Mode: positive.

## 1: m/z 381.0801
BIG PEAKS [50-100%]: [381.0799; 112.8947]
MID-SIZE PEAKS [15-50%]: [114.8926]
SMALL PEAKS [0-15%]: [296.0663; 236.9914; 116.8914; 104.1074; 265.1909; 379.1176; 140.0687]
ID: Likely inorganic or metal-containing ion. Confidence 0.80. RT = 14 s

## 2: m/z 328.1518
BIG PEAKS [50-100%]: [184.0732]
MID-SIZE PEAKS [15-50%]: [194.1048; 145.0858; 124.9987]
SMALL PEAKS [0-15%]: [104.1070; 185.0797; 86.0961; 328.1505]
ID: C12H27NO7P+; most likely C12H26NO7P as [M+H]+. No structure assigned. This scan alone may not settle the call. Confidence 0.81. RT = 33 s.
Assigned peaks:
86.0961 = C5H12N+
104.1070 = C5H14NO+
145.0858 = C7H13O3+
184.0732 = C5H15NO4P+
328.1505 = C12H27NO7P+ precursor

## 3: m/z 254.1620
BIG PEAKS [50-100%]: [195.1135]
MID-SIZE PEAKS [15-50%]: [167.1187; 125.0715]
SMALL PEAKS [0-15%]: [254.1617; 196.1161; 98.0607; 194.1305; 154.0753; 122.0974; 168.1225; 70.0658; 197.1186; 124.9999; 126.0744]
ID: [M+H]+ of C11H19N5O2; a weak lead is Verpacamide A, NC(N)=NCCCC1NC(=O)C2CCCN2C1=O or something close to it. Likely class: Carboxylic acids and derivatives. Confidence 0.68. RT = 24 s.
Candidates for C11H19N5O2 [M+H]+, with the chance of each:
Verpacamide A, NC(N)=NCCCC1NC(=O)C2CCCN2C1=O (68%)
none of these (32%)
Assigned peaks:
98.0607 = C5H8NO+
125.0715 = C6H9N2O+
167.1187 = C9H15N2O+ (loss of C2H5N3O)
195.1135 = C10H15N2O2+ (loss of CH5N3)
254.1617 = C11H20N5O2+ precursor

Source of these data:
Source given for the study: food metagenome
Mass spectrometer: maXis
Sample: material: beverage; method: C18 reverse phase UHPLC, ESI positive, Bruker maXis impact HD; food category: beverage_nonalcoholic; extract: ethanol-water (19:1); setting: solid material, frozen
Dataset: GFOP - Food - Beverage - Data set 1
Keywords: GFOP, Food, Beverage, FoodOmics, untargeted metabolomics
